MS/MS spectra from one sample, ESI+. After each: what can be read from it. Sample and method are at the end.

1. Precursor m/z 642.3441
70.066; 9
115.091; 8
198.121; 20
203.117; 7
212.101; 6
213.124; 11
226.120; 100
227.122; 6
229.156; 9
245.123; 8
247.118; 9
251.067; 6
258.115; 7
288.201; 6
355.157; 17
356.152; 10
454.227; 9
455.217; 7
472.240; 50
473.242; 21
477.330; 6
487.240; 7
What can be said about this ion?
Ion C28H48N7O10+, likely [M+H]+ of C28H47N7O10; structure open. A better scan would help confirm this. RT 2.4 min.
Peak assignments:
  288.201: C12H26N5O3+
  245.123: C9H17N4O4+
  229.156: C11H21N2O3+
  226.120: C10H16N3O3+
  213.124: C10H17N2O3+
  70.066: C4H8N+

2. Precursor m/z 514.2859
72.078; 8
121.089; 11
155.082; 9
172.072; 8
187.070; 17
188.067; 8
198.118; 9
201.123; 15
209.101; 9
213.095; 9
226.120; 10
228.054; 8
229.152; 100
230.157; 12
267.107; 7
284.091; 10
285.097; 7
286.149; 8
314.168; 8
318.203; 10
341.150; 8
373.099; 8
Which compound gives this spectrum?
Ion C23H40N5O8+, likely [M+H]+ of C23H39N5O8; structure open. A better scan would help confirm this. RT 2.4 min.
Peak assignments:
  285.097: C13H17O7+
  284.091: C11H14N3O6+
  229.152: C11H21N2O3+
  226.120: C10H16N3O3+
  201.123: C9H17N2O3+
  188.067: C6H10N3O4+
  187.070: C7H11N2O4+
  172.072: C6H10N3O3+
  155.082: C7H11N2O2+

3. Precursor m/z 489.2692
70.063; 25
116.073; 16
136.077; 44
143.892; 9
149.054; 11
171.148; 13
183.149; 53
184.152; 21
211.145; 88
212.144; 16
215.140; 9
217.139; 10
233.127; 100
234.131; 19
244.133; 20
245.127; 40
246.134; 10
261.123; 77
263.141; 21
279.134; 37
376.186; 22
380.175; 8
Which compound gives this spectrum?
[M+H]+ of C25H36N4O6; a weak lead is CC(C)CC(N)C(=O)N1CCCC1C(=O)NC(Cc1ccc(O)cc1)C(=O)N1CCCC1C(=O)O or something close to it. RT 2.4 min.
Peak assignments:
  376.186: C19H26N3O5+
  279.134: C14H19N2O4+
  261.123: C14H17N2O3+
  246.134: C11H20NO5+
  244.133: C15H18NO2+
  233.127: C13H17N2O2+
  215.140: C10H19N2O3+
  212.144: C15H18N+
  211.145: C11H19N2O2+
  183.149: C10H19N2O+
  171.148: C9H19N2O+
  149.054: C4H9N2O4+
  136.077: C8H10NO+
  70.063: C4H8N+
Structure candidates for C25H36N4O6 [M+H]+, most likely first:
  38% CC(C)CC(N)C(=O)N1CCCC1C(=O)NC(Cc1ccc(O)cc1)C(=O)N1CCCC1C(=O)O
  6% CCC(C)C(N)C(=O)N1CCCC1C(=O)NC(Cc1ccc(O)cc1)C(=O)N1CCCC1C(=O)O (in silico)
  56% other

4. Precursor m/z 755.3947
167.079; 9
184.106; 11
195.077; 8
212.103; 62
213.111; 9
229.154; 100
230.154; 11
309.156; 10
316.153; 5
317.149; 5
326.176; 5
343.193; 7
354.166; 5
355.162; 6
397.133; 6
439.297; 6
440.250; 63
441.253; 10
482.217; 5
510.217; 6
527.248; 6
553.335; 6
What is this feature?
Ion C33H55N8O12+, likely [M+H]+ of C33H54N8O12; structure open. RT 2.5 min.
Peak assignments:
  212.103: C9H14N3O3+
  195.077: C9H11N2O3+

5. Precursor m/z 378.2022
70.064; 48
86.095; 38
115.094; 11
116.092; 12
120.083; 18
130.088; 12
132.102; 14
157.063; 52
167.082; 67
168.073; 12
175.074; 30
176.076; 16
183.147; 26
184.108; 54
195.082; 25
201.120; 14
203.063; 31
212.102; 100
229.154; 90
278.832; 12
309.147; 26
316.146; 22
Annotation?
Reads as magnesium adduct ion (MgC18H30N2O5+). RT 2.6 min.

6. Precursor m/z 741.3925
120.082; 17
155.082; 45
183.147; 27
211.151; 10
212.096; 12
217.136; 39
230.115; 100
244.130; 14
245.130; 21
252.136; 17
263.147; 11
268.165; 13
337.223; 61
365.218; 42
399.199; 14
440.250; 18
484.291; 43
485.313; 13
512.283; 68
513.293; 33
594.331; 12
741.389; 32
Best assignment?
[M+H]+ of C36H52N8O9; a weak lead is CCC(C)C(NC(=O)C1CCCN1C(=O)CNC(=O)C1CCCN1C(=O)C(N)Cc1ccccc1)C(=O)N1CCCC1C(=O)NC(CC(N)=O)C(=O)O or something close to it. RT 2.6 min.
Peak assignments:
  741.389: C36H53N8O9+ precursor
  268.165: C13H22N3O3+
  217.136: C13H17N2O+
  155.082: C7H11N2O2+
  120.082: C8H10N+
Structure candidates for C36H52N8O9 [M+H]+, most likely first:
  61% CCC(C)C(NC(=O)C1CCCN1C(=O)CNC(=O)C1CCCN1C(=O)C(N)Cc1ccccc1)C(=O)N1CCCC1C(=O)NC(CC(N)=O)C(=O)O
  3% CC(C)CC(NC(=O)C1CCCN1C(=O)CNC(=O)C1CCCN1C(=O)C(N)Cc1ccccc1)C(=O)N1CCCC1C(=O)NC(CC(N)=O)C(=O)O (in silico)
  36% other

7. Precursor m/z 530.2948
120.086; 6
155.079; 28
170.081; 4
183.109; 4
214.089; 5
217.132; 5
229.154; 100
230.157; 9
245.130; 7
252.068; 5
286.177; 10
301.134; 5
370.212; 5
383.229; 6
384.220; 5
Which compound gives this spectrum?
Ion C27H40N5O6+, likely [M+H]+ of C27H39N5O6; structure open. A better scan would help confirm this. RT 2.6 min.
Peak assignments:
  229.154: C11H21N2O3+
  217.132: C13H17N2O+
  183.109: C4H15N4O4+
  170.081: C8H12NO3+
Structure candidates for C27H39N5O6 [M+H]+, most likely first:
  26% CCC(C)C(NC(=O)C1CCCN1C(=O)CNC(=O)C1CCCN1C(=O)C(N)Cc1ccccc1)C(=O)O
  6% CC(C)CC(NC(=O)C1CCCN1C(=O)CNC(=O)C1CCCN1C(=O)C(N)Cc1ccccc1)C(=O)O (in silico)
  3% CCC(C)C(NC(=O)C1CCCN1C(=O)C(Cc1ccccc1)NC(=O)C1CCCN1C(=O)CN)C(=O)O
  65% other

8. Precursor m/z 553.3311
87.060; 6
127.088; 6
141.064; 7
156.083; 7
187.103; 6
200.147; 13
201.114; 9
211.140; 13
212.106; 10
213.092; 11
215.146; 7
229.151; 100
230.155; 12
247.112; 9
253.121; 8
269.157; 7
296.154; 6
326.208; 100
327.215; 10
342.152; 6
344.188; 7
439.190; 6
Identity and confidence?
[M+H]+ of C26H44N6O7; a weak lead is CCC(C)C(NC(=O)C(N)CC(N)=O)C(=O)N1CCCC1C(=O)N1CCCC1C(=O)NC(CC(C)C)C(=O)O or something close to it. Class: Polypeptides. A better scan would help confirm this. RT 2.6 min.
Peak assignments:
  439.190: C18H27N6O7+
  344.188: C20H26NO4+
  342.152: C16H24NO7+
  296.154: C9H22N5O6+
  211.140: C6H19N4O4+
  127.088: C6H11N2O+
Structure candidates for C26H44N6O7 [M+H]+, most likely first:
  28% CCC(C)C(NC(=O)C(N)CC(N)=O)C(=O)N1CCCC1C(=O)N1CCCC1C(=O)NC(CC(C)C)C(=O)O
  8% CCC(C)C(NC(=O)C1CCCN1C(=O)C1CCCN1C(=O)C(NC(=O)C(N)CC(N)=O)C(C)CC)C(=O)O (in silico)
  64% other

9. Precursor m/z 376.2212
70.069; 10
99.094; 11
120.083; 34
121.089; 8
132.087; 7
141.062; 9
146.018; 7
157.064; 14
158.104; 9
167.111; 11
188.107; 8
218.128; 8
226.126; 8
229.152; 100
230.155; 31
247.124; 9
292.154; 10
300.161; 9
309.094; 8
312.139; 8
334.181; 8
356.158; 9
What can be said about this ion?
Ion formula probably C20H30N3O4+. A better scan would help confirm this. Some main peaks are unassigned, so the spectrum may be mixed. RT 2.7 min.

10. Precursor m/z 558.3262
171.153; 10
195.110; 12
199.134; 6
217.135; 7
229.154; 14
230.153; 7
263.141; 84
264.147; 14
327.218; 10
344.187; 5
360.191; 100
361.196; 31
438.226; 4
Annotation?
Likely CC(C)C(N)C(=O)NC(C(=O)N1CCCC1C(=O)N1CCCC1C(=O)NC(Cc1ccccc1)C(=O)O)C(C)C or a close isomer (C29H43N5O6, [M+H]+). Class: Polypeptides. RT 2.7 min.
Peak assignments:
  438.226: C26H32NO5+
  344.187: C20H26NO4+
  230.153: C15H20NO+
  229.154: C11H21N2O3+
  217.135: C13H17N2O+
  199.134: C11H19O3+
  195.110: C5H15N4O4+
Structure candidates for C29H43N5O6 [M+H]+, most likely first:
  73% CC(C)C(N)C(=O)NC(C(=O)N1CCCC1C(=O)N1CCCC1C(=O)NC(Cc1ccccc1)C(=O)O)C(C)C
  27% other

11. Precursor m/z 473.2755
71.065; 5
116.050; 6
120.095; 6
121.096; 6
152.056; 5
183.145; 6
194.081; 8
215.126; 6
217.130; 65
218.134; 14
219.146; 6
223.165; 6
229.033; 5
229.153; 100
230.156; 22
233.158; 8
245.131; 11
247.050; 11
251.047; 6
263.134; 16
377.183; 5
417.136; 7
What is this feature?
Ion C25H37N4O5+, likely [M+H]+ of C25H36N4O5; structure open. Class: Polypeptides. A better scan would help confirm this. RT 2.8 min.
Peak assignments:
  263.134: C9H19N4O5+
  245.131: C19H17+
  233.158: C9H21N4O3+
  229.153: C11H21N2O3+
  223.165: C9H23N2O4+
  219.146: C8H19N4O3+
  217.130: C8H17N4O3+
  194.081: C10H12NO3+
  152.056: C4H10NO5+
  121.096: C4H13N2O2+
  116.050: C8H6N+
Structure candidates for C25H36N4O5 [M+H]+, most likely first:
  15% CCC(C)C(NC(=O)C1CCCN1C(=O)C(Cc1ccccc1)NC(=O)C1CCCN1)C(=O)O (in silico)
  3% CC(C)CC(NC(=O)C1CCCN1C(=O)C(Cc1ccccc1)NC(=O)C1CCCN1)C(=O)O (in silico)
  82% other

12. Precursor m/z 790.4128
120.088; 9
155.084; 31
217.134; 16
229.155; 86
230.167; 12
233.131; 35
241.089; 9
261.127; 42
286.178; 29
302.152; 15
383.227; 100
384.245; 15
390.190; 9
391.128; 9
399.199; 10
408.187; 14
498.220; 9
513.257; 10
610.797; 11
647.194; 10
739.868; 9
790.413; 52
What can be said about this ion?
Ion C41H56N7O9+, likely [M+H]+ of C41H55N7O9; structure open. RT 3.0 min.
Peak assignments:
  790.413: C41H56N7O9+ precursor
  261.127: C19H17O+
  230.167: C14H20N3+
  229.155: C11H21N2O3+
  217.134: C13H17N2O+
  155.084: C12H11+
Structure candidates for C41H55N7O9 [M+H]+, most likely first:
  48% CCC(C)C(NC(=O)C1CCCN1C(=O)CNC(=O)C1CCCN1C(=O)C(Cc1ccccc1)NC(=O)C1CCCN1C(=O)C(N)Cc1ccc(O)cc1)C(=O)O
  10% CCC(C)C(NC(=O)C1CCCN1C(=O)C(Cc1ccccc1)NC(=O)C1CCCN1C(=O)CNC(=O)C1CCCN1C(=O)C(N)Cc1ccc(O)cc1)C(=O)O
  42% other

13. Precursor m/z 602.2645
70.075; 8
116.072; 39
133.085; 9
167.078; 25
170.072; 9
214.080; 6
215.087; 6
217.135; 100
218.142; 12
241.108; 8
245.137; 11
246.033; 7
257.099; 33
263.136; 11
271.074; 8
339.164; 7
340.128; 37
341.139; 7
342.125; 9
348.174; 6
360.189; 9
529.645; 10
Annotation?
Ion C29H40N5O7S+, likely [M+H]+ of C29H39N5O7S; structure open. A better scan would help confirm this. RT 3.0 min.
Peak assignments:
  263.136: C9H19N4O5+
  116.072: C5H10NO2+
Structure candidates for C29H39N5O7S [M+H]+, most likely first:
  18% CSCCC(NC(=O)C1CCC(=O)N1)C(=O)N1CCCC1C(=O)NC(Cc1ccccc1)C(=O)N1CCCC1C(=O)O (in silico)
  82% other

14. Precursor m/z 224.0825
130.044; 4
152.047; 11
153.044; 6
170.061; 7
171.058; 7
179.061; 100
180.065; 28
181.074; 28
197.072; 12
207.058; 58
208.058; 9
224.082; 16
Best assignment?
phenazine-1-carboxamide, NC(=O)c1cccc2nc3ccccc3nc12; C13H9N3O, [M+H]+. No standard was run. RT 3.1 min.

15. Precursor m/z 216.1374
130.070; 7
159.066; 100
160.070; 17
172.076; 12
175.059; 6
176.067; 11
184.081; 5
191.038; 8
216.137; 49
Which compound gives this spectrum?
[M+H]+ of C14H17NO; a weak lead is 4-pentyl-1H-quinolin-2-one, CCCCCc1cc(=O)[nH]c2ccccc12 or something close to it. A better scan would help confirm this. RT 3.3 min.
Peak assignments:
  216.137: C14H18NO+ precursor
  172.076: C11H10NO+

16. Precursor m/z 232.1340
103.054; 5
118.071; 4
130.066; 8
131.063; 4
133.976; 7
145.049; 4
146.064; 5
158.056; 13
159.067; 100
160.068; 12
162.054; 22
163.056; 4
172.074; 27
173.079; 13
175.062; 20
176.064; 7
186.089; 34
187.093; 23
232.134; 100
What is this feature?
Ion C14H18NO2+, likely [M+H]+ of C14H17NO2; structure open. RT 3.4 min.
Peak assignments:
  232.134: C14H18NO2+ precursor
  172.074: C11H10NO+
  162.054: C9H8NO2+
  130.066: C9H8N+
  103.054: C8H7+

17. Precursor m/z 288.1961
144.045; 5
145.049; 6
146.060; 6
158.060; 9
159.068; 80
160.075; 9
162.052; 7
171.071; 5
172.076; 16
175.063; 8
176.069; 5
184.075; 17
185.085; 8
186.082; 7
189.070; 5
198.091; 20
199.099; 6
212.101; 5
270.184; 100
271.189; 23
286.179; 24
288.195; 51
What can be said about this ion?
Ion formula probably C18H26NO2+. A better scan would help confirm this. RT 3.8 min.
Peak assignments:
  288.195: C18H26NO2+ precursor
  270.184: C18H24NO+
  176.069: C10H10NO2+
  172.076: C11H10NO+
  160.075: C10H10NO+
  158.060: C10H8NO+
  146.060: C9H8NO+
  144.045: C9H6NO+

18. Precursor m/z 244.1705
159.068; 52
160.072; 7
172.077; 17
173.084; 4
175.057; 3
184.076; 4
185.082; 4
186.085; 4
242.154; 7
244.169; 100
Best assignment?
[M+H]+ of C16H21NO, probably HHQ, CCCCCCCc1cc(=O)c2ccccc2[nH]1. Class: Quinolines and derivatives. A better scan would help confirm this. RT 3.9 min.
Peak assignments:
  244.169: C16H22NO+ precursor
  172.077: C11H10NO+ (piece *CCc1cc(=O)c2ccccc2[nH]1)
Structure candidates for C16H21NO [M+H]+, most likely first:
  90% HHQ, CCCCCCCc1cc(=O)c2ccccc2[nH]1
  10% other

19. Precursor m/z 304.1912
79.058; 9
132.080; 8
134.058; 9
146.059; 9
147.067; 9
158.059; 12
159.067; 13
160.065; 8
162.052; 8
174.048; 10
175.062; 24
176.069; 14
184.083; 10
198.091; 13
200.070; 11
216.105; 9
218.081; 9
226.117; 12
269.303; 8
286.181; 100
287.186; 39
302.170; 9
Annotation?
Ion formula probably C18H26NO3+. RT 4.0 min.
Peak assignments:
  286.181: C18H24NO2+
  218.081: C12H12NO3+
  176.069: C10H10NO2+
  158.059: C10H8NO+
  146.059: C9H8NO+
  132.080: C9H10N+

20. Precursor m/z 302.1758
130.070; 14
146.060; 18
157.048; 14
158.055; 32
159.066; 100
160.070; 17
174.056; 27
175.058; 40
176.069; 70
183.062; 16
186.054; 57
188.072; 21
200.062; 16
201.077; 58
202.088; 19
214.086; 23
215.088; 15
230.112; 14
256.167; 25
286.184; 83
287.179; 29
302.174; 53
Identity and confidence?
Ion formula probably C18H24NO3+. A better scan would help confirm this. Some main peaks are unassigned, so the spectrum may be mixed. RT 4.1 min.

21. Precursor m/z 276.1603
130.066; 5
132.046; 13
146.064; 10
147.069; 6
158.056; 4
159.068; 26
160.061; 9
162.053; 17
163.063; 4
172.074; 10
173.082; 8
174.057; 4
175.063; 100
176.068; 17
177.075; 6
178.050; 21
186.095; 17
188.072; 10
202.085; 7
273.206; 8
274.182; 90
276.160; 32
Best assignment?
Ion C16H22NO3+, likely [M+H]+ of C16H21NO3; structure open. A better scan would help confirm this. RT 4.1 min.
Peak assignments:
  276.160: C16H22NO3+ precursor
  202.085: C12H12NO2+
  188.072: C11H10NO2+
  178.050: C9H8NO3+
  174.057: C10H8NO2+
  172.074: C11H10NO+
  162.053: C9H8NO2+
  132.046: C8H6NO+
  130.066: C9H8N+
Structure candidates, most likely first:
  13% 2-heptyl-1,3-dihydroxyquinolin-4-one, CCCCCCCc1c(O)c(=O)c2ccccc2n1O as [M+H]+
  10% 1-hydroxy-2-(7-hydroxyheptyl)quinolin-1-ium-4-ol, OCCCCCCCc1cc(O)c2ccccc2[n+]1O as [M+H]+
  9% 3-hydroxy-2-(7-hydroxyheptyl)-1H-quinolin-4-one, OCCCCCCCc1nc2ccccc2c(O)c1O as [M+H]+ (in silico)
  68% other

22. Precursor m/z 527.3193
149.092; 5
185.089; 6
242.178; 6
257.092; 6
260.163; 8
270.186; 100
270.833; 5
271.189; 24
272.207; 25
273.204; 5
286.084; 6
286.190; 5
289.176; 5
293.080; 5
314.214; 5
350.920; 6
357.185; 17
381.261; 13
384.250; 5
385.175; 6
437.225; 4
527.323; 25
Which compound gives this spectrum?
[M+Na]+ of C26H48O9; a weak lead is Rha-C10-C10, CCCCCCCC(CC(=O)O)OC(=O)CC(CCCCCCC)OC1OC(C)C(O)C(O)C1O or something close to it. RT 4.4 min.
Peak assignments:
  527.323: C26H48NaO9+ precursor
  381.261: C20H38NaO5+
  357.185: C16H30NaO7+
  289.176: C16H26NaO3+
  273.204: C15H29O4+
Structure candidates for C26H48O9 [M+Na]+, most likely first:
  56% Rha-C10-C10, CCCCCCCC(CC(=O)O)OC(=O)CC(CCCCCCC)OC1OC(C)C(O)C(O)C1O
  44% other

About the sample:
Organism: Pseudomonas aeruginosa
Instrument: microTOF LC
Sample: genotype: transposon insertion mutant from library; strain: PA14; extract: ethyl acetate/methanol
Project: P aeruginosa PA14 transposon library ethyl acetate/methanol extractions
Tags: proteomics
MassIVE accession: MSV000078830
